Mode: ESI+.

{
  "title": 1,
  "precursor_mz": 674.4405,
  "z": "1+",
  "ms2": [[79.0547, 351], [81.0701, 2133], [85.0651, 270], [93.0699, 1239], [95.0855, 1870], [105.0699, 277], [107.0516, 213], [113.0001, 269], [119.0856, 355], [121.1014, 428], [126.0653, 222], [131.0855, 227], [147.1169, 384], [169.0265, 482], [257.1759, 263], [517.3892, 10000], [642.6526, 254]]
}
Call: Formula candidates: C37H65KNO7+, score 0.12. By mass alone: 95.0855 C7H11+, 93.0699 C7H9+, 81.0701 C6H9+. Elutes at 5.8 min.

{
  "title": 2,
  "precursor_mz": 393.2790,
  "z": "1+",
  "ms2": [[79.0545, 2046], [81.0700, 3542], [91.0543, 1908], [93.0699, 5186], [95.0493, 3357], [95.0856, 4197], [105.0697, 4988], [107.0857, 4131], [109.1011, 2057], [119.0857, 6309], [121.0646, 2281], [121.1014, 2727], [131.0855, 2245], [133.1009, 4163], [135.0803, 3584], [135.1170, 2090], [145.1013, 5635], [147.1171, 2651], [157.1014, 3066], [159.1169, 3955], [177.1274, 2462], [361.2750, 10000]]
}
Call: Ion C27H37O2+, likely [M+H]+ of C27H36O2; structure open. Class: Prenol lipids. Elutes at 5.5 min.
Candidates for C27H36O2 [M+H]+, with the chance of each: 3-hydroxy-10'-apo-alpha-carotenal, CC(C=CC=O)=CC=CC=C(C)C=CC=C(C)C=CC1C(C)=CC(O)CC1(C)C: 0.37; not listed: 0.63
Peaks: 79.0545 C6H7+; 81.0700 C6H9+; 91.0543 C7H7+; 93.0699 C7H9+; 95.0493 C6H7O+; 95.0856 C7H11+; 105.0697 C8H9+; 107.0857 C8H11+; 109.1011 C8H13+; 119.0857 C9H11+; 121.0646 C8H9O+; 121.1014 C9H13+; 131.0855 C10H11+; 133.1009 C10H13+; 135.0803 C9H11O+; 135.1170 C10H15+; 145.1013 C11H13+; 147.1171 C11H15+; 157.1014 C12H13+; 159.1169 C12H15+; 177.1274 C12H17O+

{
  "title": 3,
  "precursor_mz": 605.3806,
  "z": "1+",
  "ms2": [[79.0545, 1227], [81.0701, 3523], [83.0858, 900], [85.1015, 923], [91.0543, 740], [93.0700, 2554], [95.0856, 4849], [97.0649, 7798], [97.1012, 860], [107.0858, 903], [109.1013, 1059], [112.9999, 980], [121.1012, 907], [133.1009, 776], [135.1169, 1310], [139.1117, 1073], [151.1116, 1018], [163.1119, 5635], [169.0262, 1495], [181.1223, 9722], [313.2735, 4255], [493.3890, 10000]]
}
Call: Formula candidates: C33H53N2O8+, score 0.48. By mass alone: 163.1119 C11H15O+, 151.1116 C10H15O+, 139.1117 C9H15O+, 135.1169 C10H15+, 133.1009 C10H13+, 121.1012 C9H13+, 109.1013 C8H13+, 107.0858 C8H11+, 97.1012 C7H13+, 97.0649 C6H9O+, 95.0856 C7H11+, 93.0700 C7H9+, 91.0543 C7H7+, 85.1015 C6H13+, 83.0858 C6H11+, 81.0701 C6H9+, 79.0545 C6H7+. Elutes at 5.5 min.

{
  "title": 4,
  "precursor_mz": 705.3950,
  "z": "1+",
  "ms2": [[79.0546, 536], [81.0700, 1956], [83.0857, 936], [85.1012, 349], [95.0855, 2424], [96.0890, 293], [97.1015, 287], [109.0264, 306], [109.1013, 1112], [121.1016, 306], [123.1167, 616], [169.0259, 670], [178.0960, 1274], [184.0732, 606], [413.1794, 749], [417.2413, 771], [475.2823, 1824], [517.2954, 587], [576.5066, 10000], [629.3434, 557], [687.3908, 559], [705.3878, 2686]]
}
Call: By mass alone: 123.1167 C9H15+, 109.1013 C8H13+, 95.0855 C7H11+, 83.0857 C6H11+, 81.0700 C6H9+, 79.0546 C6H7+. Elutes at 5.1 min.

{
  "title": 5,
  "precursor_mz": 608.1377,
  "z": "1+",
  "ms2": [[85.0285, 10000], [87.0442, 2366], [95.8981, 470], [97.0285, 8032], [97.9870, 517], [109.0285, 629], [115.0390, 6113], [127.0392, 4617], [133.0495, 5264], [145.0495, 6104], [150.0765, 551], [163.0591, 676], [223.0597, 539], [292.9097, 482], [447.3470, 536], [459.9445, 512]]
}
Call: Formula candidates: C28H27NNaO13+, score 0.34. By mass alone: 150.0765 C5H12NO4+, 133.0495 C5H9O4+, 127.0392 C6H7O3+, 115.0390 C5H7O3+, 109.0285 C6H5O2+, 97.0285 C5H5O2+, 87.0442 C4H7O2+, 85.0285 C4H5O2+. Elutes at 3.8 min.

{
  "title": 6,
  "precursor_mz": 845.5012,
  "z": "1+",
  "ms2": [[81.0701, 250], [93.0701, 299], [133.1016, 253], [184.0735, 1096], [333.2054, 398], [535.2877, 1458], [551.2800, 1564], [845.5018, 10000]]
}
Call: By mass alone: 133.1016 C10H13+, 93.0701 C7H9+, 81.0701 C6H9+. Elutes at 5.3 min.

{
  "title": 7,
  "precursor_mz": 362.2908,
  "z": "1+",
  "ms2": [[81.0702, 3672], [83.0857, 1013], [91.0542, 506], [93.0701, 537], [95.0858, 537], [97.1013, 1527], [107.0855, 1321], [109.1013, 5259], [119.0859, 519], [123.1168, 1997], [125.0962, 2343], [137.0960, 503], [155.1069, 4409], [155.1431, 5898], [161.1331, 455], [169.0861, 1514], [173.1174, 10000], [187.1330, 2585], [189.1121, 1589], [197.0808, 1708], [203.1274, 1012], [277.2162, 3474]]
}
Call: Likely the lipid FA 19:1;O3 (C19H36O5, [M+NH4]+). Elutes at 4.4 min.
Peaks: 81.0702 C6H9+; 83.0857 C6H11+; 91.0542 C7H7+; 93.0701 C7H9+; 95.0858 C7H11+; 97.1013 C7H13+; 107.0855 C8H11+; 109.1013 C8H13+; 119.0859 C9H11+; 123.1168 C9H15+; 125.0962 C8H13O+; 137.0960 C9H13O+; 155.1069 C9H15O2+; 155.1431 C10H19O+; 161.1331 C12H17+; 169.0861 C9H13O3+ (loss of C10H27NO2); 173.1174 C9H17O3+ (loss of C10H23NO2); 187.1330 C10H19O3+ (loss of C9H21NO2); 189.1121 C9H17O4+ (loss of C10H23NO); 203.1274 C10H19O4+ (loss of C9H21NO); 277.2162 C18H29O2+ (loss of CH11NO3)

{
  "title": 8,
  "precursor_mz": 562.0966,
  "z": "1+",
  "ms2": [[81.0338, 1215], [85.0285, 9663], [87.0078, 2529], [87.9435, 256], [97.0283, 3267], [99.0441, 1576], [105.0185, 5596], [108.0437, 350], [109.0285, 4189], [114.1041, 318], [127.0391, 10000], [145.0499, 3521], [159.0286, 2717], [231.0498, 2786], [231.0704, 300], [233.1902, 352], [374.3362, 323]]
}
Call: Formula candidates: C26H21NNaO12+, score 0.32; C21H25NO15P+, score 0.29; C28H20NO12+, score 0.10. By mass alone: 145.0499 C6H9O4+, 127.0391 C6H7O3+, 109.0285 C6H5O2+, 105.0185 C3H5O4+, 99.0441 C5H7O2+, 97.0283 C5H5O2+, 87.0078 C3H3O3+, 85.0285 C4H5O2+, 81.0338 C5H5O+. Elutes at 4.3 min.

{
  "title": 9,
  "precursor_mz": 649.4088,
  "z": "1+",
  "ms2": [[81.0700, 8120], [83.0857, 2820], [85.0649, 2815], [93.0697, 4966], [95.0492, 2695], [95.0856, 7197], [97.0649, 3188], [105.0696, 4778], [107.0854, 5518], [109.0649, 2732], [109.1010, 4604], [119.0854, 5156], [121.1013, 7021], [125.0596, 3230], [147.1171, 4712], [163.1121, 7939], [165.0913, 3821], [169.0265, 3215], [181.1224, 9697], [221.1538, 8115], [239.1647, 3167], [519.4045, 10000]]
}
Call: Formula candidates: C33H62O10P+, score 0.37; C40H57O7+, score 0.23. By mass alone: 165.0913 C10H13O2+, 163.1121 C11H15O+, 147.1171 C11H15+, 125.0596 C7H9O2+, 121.1013 C9H13+, 119.0854 C9H11+, 109.1010 C8H13+, 109.0649 C7H9O+, 107.0854 C8H11+, 105.0696 C8H9+, 97.0649 C6H9O+, 95.0856 C7H11+, 95.0492 C6H7O+, 93.0697 C7H9+, 85.0649 C5H9O+, 83.0857 C6H11+, 81.0700 C6H9+. Elutes at 5.3 min.

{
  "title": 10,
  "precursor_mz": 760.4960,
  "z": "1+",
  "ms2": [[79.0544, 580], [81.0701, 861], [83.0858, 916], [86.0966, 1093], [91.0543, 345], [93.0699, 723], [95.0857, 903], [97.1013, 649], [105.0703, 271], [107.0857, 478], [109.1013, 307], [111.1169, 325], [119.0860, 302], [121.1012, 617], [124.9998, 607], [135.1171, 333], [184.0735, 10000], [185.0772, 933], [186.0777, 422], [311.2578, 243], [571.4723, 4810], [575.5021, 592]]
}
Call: By mass alone: 121.1012 C9H13+, 97.1013 C7H13+, 95.0857 C7H11+, 93.0699 C7H9+, 86.0966 C5H12N+, 83.0858 C6H11+, 81.0701 C6H9+, 79.0544 C6H7+. Elutes at 5.2 min.

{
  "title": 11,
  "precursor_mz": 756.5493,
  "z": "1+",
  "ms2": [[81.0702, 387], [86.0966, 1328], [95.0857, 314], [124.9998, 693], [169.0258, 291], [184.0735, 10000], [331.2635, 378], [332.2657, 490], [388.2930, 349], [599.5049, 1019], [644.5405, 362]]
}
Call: Formula candidates: C41H79N3O5PS+, score 0.10. By mass alone: 86.0966 C5H12N+. Elutes at 5.8 min.

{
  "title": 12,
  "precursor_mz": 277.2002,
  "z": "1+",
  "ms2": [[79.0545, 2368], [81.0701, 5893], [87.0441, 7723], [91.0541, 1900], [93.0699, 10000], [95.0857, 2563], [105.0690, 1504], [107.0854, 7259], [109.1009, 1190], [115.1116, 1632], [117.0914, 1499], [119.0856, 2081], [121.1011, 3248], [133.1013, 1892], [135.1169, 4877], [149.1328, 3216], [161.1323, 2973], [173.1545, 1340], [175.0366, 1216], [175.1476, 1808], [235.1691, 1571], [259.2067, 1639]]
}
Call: Tentative composition C14H29O5+. A better scan would help confirm this. Elutes at 4.9 min.
Peaks: 79.0545 C6H7+ (loss of C8H22O5); 81.0701 C6H9+ (loss of C8H20O5); 87.0441 C4H7O2+ (loss of C10H22O3); 91.0541 C7H7+ (loss of C7H22O5); 93.0699 C7H9+ (loss of C7H20O5); 95.0857 C7H11+ (loss of C7H18O5); 105.0690 C8H9+ (loss of C6H20O5); 107.0854 C8H11+ (loss of C6H18O5); 109.1009 C8H13+ (loss of C6H16O5); 115.1116 C7H15O+ (loss of C7H14O4); 117.0914 C6H13O2+ (loss of C8H16O3); 119.0856 C9H11+ (loss of C5H18O5); 121.1011 C9H13+ (loss of C5H16O5); 133.1013 C10H13+ (loss of C4H16O5); 135.1169 C10H15+ (loss of C4H14O5); 149.1328 C11H17+ (loss of C3H12O5); 161.1323 C12H17+ (loss of C2H12O5); 173.1545 C10H21O2+ (loss of C4H8O3); 175.1476 C13H19+ (loss of CH10O5)

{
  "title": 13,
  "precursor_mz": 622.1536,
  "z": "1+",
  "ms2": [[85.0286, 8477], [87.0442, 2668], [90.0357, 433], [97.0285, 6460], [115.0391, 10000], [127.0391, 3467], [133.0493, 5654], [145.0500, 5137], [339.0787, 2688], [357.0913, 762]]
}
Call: Formula candidates: C24H33NO16P+, score 0.30; C29H29NNaO13+, score 0.26. By mass alone: 127.0391 C6H7O3+, 115.0391 C5H7O3+, 97.0285 C5H5O2+, 87.0442 C4H7O2+, 85.0286 C4H5O2+. Elutes at 4.1 min.

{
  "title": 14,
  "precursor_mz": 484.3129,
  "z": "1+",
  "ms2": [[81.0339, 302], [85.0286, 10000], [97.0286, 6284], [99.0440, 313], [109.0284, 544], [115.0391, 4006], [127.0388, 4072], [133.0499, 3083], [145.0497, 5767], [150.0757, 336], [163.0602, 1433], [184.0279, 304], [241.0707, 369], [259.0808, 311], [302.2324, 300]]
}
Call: By mass alone: 163.0602 C6H11O5+, 145.0497 C6H9O4+, 133.0499 C5H9O4+, 127.0388 C6H7O3+, 115.0391 C5H7O3+, 109.0284 C6H5O2+, 97.0286 C5H5O2+, 85.0286 C4H5O2+. Elutes at 4.1 min.

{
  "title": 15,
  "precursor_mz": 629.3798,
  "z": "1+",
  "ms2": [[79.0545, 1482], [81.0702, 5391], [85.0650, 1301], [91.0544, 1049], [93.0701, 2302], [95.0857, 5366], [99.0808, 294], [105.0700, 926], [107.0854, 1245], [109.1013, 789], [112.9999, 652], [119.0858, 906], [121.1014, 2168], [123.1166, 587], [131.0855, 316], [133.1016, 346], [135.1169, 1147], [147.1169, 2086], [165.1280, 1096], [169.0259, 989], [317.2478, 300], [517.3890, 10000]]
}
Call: Formula candidates: C35H53N2O8+, score 0.32. By mass alone: 165.1280 C11H17O+, 147.1169 C11H15+, 135.1169 C10H15+, 123.1166 C9H15+, 121.1014 C9H13+, 119.0858 C9H11+, 109.1013 C8H13+, 107.0854 C8H11+, 105.0700 C8H9+, 95.0857 C7H11+, 93.0701 C7H9+, 91.0544 C7H7+, 85.0650 C5H9O+, 81.0702 C6H9+, 79.0545 C6H7+. Elutes at 5.8 min.

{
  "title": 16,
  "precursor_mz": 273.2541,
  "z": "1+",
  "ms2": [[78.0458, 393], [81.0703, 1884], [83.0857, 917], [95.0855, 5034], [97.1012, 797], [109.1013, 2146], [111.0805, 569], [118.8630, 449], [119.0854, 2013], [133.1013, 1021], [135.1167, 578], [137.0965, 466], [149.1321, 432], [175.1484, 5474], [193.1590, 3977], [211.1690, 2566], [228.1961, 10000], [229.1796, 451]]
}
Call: Formula candidates: C15H33N2O2+, score 0.34. Precursor loses C2H7N to 228.1961. By mass alone: 109.1013 C8H13+, 97.1012 C7H13+, 95.0855 C7H11+, 83.0857 C6H11+, 81.0703 C6H9+. Elutes at 4.1 min.

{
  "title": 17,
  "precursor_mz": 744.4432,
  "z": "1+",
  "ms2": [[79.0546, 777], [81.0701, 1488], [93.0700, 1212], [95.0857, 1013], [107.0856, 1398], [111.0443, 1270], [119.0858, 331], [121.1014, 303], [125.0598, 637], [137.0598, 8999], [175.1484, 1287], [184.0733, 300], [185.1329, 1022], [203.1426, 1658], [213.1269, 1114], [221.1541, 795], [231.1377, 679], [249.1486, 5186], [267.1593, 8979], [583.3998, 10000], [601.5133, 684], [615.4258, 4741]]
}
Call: Formula candidates: C40H62N3O10+, score 0.13. By mass alone: 125.0598 C7H9O2+, 111.0443 C6H7O2+, 107.0856 C8H11+, 95.0857 C7H11+, 93.0700 C7H9+, 81.0701 C6H9+, 79.0546 C6H7+. Elutes at 5.8 min.

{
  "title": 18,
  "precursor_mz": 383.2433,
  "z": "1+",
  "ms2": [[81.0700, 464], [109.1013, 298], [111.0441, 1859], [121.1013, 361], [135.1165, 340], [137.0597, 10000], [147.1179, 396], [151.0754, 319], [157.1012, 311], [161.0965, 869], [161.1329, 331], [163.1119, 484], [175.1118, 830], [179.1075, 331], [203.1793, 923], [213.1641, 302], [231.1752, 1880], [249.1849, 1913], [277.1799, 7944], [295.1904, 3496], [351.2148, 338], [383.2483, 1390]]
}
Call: Ion C21H35O6+, likely [M+H]+ of C21H34O6; structure open. Elutes at 4.6 min.
Peaks: 81.0700 C6H9+; 111.0441 C6H7O2+; 137.0597 C8H9O2+; 161.0965 C11H13O+; 163.1119 C11H15O+; 175.1118 C12H15O+; 203.1793 C15H23+ (loss of C6H12O6); 231.1752 C16H23O+ (loss of C5H12O5); 249.1849 C16H25O2+ (loss of C5H10O4); 277.1799 C17H25O3+ (loss of C4H10O3); 295.1904 C17H27O4+ (loss of C4H8O2)

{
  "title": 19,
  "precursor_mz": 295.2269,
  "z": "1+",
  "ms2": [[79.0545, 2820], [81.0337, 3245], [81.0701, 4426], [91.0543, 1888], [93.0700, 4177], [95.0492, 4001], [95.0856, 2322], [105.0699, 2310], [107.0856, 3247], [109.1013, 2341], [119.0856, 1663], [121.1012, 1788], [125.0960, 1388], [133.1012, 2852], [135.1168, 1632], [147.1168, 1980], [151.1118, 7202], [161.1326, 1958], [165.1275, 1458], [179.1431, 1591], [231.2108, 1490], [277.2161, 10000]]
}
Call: A weak lead: FA 18:3;O, C18H30O3, [M+H]+. Elutes at 5.3 min.
Peaks: 79.0545 C6H7+; 81.0337 C5H5O+; 81.0701 C6H9+; 91.0543 C7H7+; 93.0700 C7H9+; 95.0492 C6H7O+; 95.0856 C7H11+; 105.0699 C8H9+ (loss of C10H22O3); 107.0856 C8H11+ (loss of C10H20O3); 109.1013 C8H13+ (loss of C10H18O3); 119.0856 C9H11+ (loss of C9H20O3); 121.1012 C9H13+ (loss of C9H18O3); 125.0960 C8H13O+ (loss of C10H18O2); 133.1012 C10H13+ (loss of C8H18O3); 135.1168 C10H15+ (loss of C8H16O3); 147.1168 C11H15+ (loss of C7H16O3); 151.1118 C10H15O+ (loss of C8H16O2); 161.1326 C12H17+ (loss of C6H14O3); 165.1275 C11H17O+ (loss of C7H14O2); 179.1431 C12H19O+ (loss of C6H12O2); 231.2108 C17H27+ (loss of CH2O2 + H2O); 277.2161 C18H29O2+ (loss of H2O)

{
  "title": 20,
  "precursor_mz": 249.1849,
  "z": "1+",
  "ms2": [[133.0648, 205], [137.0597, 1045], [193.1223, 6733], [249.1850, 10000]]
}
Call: Likely 3',5'-Bis(tert-butyl)-4'-hydroxyacetophenone, CC(=O)c1cc(C(C)(C)C)c(O)c(C(C)(C)C)c1 (C16H24O2, [M+H]+). Elutes at 5.2 min.
Candidates for C16H24O2 [M+H]+, with the chance of each: 3',5'-Bis(tert-butyl)-4'-hydroxyacetophenone, CC(=O)c1cc(C(C)(C)C)c(O)c(C(C)(C)C)c1: 0.86; 1-(3,5-dibutyl-4-hydroxyphenyl)ethanone, CCCCc1cc(C(C)=O)cc(CCCC)c1O: 0.04; not listed: 0.10
Peaks: 137.0597 C8H9O2+ (loss of C8H16); 193.1223 C12H17O2+ (loss of C4H8); 249.1850 precursor

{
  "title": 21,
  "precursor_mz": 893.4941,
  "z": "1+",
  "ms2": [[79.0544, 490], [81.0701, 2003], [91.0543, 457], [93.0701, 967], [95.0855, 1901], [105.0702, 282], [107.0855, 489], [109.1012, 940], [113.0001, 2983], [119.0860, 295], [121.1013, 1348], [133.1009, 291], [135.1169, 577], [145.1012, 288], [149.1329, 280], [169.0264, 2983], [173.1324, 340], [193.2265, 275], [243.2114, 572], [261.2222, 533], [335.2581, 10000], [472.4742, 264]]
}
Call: Tentative composition C44H79O14P2+. Elutes at 5.0 min.
Candidates for C22H39O7P [2M+H]+, with the chance of each: CCC=CCC=CCC=CCCCCCCCC(=O)OCC(O)COP(=O)(O)OC (in silico): 0.10; CCC=CCC=CCC=CCCCCCCCC(=O)OC(CO)COP(=O)(O)OC (in silico): 0.05; not listed: 0.85
Peaks: 79.0544 C6H7+; 81.0701 C6H9+; 91.0543 C7H7+; 93.0701 C7H9+; 95.0855 C7H11+; 107.0855 C8H11+; 109.1012 C8H13+; 113.0001 CH6O4P+; 121.1013 C9H13+; 135.1169 C10H15+; 169.0264 C4H10O5P+; 243.2114 C18H27+; 261.2222 C18H29O+; 335.2581 C21H35O3+

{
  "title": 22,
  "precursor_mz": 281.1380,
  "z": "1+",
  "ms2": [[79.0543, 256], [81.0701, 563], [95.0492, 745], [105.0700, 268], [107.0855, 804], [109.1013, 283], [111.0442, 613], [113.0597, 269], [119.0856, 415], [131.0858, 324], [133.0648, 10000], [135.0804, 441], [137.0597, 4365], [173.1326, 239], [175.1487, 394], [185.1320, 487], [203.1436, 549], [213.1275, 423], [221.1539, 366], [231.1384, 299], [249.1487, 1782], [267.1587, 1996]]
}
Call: Tentative composition C15H21O5+. Elutes at 5.1 min.
Peaks: 81.0701 C6H9+; 95.0492 C6H7O+ (loss of C9H14O4); 107.0855 C8H11+ (loss of C7H10O5); 111.0442 C6H7O2+ (loss of C9H14O3); 119.0856 C9H11+ (loss of C6H10O5); 133.0648 C9H9O+ (loss of C6H12O4); 135.0804 C9H11O+ (loss of C6H10O4); 137.0597 C8H9O2+ (loss of C7H12O3); 185.1320 C14H17+ (loss of CH4O5); 203.1436 C14H19O+ (loss of CH2O4)

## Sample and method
Organism or sample type: Cucumis melo (melon)
Acquired on: Q Exactive
Treatment: co-inoculation Pseudomonas chlororaphis 1606 + Bacillus subtilis triple mutant
Time: 5 days
Material: leaves
Data set: bacterized leaves
Repository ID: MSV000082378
